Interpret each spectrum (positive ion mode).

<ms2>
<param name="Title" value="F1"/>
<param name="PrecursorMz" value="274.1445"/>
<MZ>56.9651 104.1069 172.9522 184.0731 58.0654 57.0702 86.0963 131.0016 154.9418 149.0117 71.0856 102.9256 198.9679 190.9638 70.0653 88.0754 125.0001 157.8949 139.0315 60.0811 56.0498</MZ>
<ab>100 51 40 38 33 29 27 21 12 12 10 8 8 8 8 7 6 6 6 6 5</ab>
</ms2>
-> Small ions: 104.1069 C5H14NO+, 88.0754 C4H10NO+, 86.0963 C5H12N+, 71.0856 C5H11+, 70.0653 C4H8N+, 60.0811 C3H10N+, 58.0654 C3H8N+, 57.0702 C4H9+. Observed at 12.0 min.

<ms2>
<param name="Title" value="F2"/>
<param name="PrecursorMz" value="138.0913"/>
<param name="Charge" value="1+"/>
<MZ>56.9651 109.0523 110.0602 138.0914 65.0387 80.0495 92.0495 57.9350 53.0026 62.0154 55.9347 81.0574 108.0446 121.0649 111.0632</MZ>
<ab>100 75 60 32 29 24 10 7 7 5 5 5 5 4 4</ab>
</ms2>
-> The ion is C8H12NO+. Observed at 12.0 min.
Peak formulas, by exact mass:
  53.0026 = C3HO+ loss of C5H11N
  65.0387 = C5H5+ loss of C3H7NO
  80.0495 = C5H6N+ loss of C3H6O
  92.0495 = C6H6N+ loss of C2H6O
  108.0446 = C6H6NO+ loss of C2H6
  109.0523 = C6H7NO+•
  110.0602 = C6H8NO+ loss of C2H4
  121.0649 = C8H9O+ loss of NH3
  138.0914 = C8H12NO+ (precursor)

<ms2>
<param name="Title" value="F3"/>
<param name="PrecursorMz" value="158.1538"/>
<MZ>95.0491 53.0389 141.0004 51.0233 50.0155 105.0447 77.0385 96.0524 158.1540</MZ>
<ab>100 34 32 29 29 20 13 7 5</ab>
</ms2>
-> Unknown. Observed at 12.1 min.

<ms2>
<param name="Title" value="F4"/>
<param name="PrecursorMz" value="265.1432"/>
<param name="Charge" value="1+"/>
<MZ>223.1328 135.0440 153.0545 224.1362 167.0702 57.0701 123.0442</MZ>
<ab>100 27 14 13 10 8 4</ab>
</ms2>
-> Likely formula C15H20O4 ([M+H]+, ion C15H21O4+). Observed at 12.0 min.
Peak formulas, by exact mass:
  57.0701 = C4H9+
  123.0442 = C7H7O2+
  135.0440 = C8H7O2+
  153.0545 = C8H9O3+
  167.0702 = C9H11O3+ loss of C6H10O
  223.1328 = C13H19O3+ loss of C2H2O

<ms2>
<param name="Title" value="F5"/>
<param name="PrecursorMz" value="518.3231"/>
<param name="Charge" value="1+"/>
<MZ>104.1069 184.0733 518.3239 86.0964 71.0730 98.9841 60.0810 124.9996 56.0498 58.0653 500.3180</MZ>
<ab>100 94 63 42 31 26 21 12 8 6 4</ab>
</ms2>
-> Tentative composition C24H50NNaO7P+. Another ion of the same compound would help confirm this. Observed at 12.0 min.
Peak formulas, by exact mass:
  56.0498 = C3H6N+
  58.0653 = C3H8N+
  60.0810 = C3H10N+
  86.0964 = C5H12N+
  104.1069 = C5H14NO+
  518.3239 = C24H50NNaO7P+ (precursor)

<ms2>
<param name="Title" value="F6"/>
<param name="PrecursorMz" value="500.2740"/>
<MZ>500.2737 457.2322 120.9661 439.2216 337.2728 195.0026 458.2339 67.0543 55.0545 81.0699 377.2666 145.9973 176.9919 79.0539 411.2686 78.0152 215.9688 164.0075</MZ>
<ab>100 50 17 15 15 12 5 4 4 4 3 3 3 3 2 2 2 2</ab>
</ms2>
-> A weak lead: LPE 18:2, C23H44NO7P, [M+Na]+. Observed at 12.1 min.
Peak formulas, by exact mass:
  55.0545 = C4H7+
  67.0543 = C5H7+
  79.0539 = C6H7+
  81.0699 = C6H9+
  145.9973 = C2H6NNaO3P+
  164.0075 = C2H8NNaO4P+
  176.9919 = C3H7NaO5P+
  195.0026 = C3H9NaO6P+
  377.2666 = C21H38NaO4+
  439.2216 = C21H37NaO6P+ loss of C2H7NO
  457.2322 = C21H39NaO7P+ loss of C2H5N
  500.2737 = C23H44NNaO7P+ (precursor)

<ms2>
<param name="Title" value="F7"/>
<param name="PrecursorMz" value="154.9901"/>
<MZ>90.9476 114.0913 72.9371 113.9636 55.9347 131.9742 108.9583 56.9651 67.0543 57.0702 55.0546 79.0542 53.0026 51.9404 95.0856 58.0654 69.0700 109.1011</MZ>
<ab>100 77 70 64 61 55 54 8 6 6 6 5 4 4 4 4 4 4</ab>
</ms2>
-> Likely inorganic or metal-containing ion. Observed at 12.0 min.

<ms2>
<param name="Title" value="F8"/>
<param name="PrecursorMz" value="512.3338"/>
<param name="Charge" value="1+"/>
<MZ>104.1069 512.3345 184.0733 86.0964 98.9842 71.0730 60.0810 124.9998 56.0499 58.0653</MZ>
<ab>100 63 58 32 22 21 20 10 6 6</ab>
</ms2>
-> A weak lead: LPC 16:0;O, C24H50NO8P, [M+H]+. Observed at 12.1 min.
Peak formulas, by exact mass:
  56.0499 = C3H6N+
  58.0653 = C3H8N+
  60.0810 = C3H10N+
  86.0964 = C5H12N+
  98.9842 = H4O4P+
  104.1069 = C5H14NO+
  124.9998 = C2H6O4P+
  184.0733 = C5H15NO4P+
  512.3345 = C24H51NO8P+ (precursor)

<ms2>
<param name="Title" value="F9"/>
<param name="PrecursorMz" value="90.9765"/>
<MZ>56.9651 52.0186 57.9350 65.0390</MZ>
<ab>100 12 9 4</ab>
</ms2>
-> Likely inorganic or metal-containing ion. This scan alone may not settle the call. Observed at 12.1 min.

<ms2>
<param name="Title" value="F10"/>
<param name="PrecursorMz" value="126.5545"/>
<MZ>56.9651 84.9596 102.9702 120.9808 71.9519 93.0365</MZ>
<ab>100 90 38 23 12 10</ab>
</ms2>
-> Likely inorganic or metal-containing ion. Observed at 12.1 min.

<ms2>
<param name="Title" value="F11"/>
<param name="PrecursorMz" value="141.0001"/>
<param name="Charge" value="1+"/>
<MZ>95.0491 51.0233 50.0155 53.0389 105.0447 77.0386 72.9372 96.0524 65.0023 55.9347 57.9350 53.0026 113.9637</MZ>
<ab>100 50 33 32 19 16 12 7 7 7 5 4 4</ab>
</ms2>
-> The ion is C6H5O2S+. Some main peaks are unassigned, so the spectrum may be mixed. Observed at 12.1 min.

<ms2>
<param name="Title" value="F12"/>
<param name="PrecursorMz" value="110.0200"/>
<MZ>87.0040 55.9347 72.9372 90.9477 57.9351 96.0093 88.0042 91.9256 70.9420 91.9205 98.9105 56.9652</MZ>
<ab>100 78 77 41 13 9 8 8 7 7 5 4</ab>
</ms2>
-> Likely inorganic or metal-containing ion. Observed at 12.0 min.

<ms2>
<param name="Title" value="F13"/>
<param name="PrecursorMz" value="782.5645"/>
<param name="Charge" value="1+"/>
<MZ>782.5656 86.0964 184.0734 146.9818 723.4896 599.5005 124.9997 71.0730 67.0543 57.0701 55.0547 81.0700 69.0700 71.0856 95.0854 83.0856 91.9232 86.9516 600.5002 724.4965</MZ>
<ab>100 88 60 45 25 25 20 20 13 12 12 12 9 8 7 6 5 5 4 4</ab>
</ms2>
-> Likely formula C42H82NO8P ([M+Na]+, ion C42H82NNaO8P+). Observed at 12.0 min.
Peak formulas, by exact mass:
  55.0547 = C4H7+
  57.0701 = C4H9+
  67.0543 = C5H7+
  69.0700 = C5H9+
  71.0856 = C5H11+
  81.0700 = C6H9+
  83.0856 = C6H11+
  86.0964 = C5H12N+
  95.0854 = C7H11+
  146.9818 = C2H5NaO4P+
  782.5656 = C42H82NNaO8P+ (precursor)

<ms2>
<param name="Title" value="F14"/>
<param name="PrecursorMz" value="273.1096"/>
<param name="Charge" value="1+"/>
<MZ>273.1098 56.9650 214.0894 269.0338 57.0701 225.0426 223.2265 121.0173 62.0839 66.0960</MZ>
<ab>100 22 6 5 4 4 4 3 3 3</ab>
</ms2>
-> The ion is C14H18NaO4+. Another ion of the same compound would help confirm this. Observed at 11.9 min.

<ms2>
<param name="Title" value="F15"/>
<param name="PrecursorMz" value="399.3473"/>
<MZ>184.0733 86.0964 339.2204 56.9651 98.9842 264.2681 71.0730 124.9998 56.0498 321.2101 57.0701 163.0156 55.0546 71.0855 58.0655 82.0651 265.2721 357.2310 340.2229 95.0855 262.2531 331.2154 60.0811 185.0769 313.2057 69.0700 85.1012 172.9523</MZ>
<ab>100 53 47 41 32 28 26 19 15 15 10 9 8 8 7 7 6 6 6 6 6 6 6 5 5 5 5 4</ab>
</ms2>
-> Small ions: 95.0855 C7H11+, 86.0964 C5H12N+, 82.0651 C5H8N+, 71.0855 C5H11+, 60.0811 C3H10N+, 58.0655 C3H8N+, 57.0701 C4H9+, 56.0498 C3H6N+, 55.0546 C4H7+. Observed at 12.0 min.

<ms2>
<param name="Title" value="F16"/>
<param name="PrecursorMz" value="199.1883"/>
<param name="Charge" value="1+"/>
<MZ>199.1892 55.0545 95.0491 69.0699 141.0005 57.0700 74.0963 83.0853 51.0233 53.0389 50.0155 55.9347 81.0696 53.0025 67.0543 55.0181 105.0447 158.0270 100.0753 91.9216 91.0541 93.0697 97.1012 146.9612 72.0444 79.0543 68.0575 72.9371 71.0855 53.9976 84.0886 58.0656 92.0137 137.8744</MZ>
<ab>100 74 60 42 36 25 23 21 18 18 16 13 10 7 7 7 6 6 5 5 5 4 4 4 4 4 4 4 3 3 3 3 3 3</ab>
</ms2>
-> Likely formula C12H23NO ([M+H]+, ion C12H24NO+). What was isolated is the M+1 isotope of that ion. Observed at 12.1 min.

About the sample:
Species: Homo sapiens
MS platform: Q Exactive
Clinical group: first episode psychosis
Material: plasma
Study: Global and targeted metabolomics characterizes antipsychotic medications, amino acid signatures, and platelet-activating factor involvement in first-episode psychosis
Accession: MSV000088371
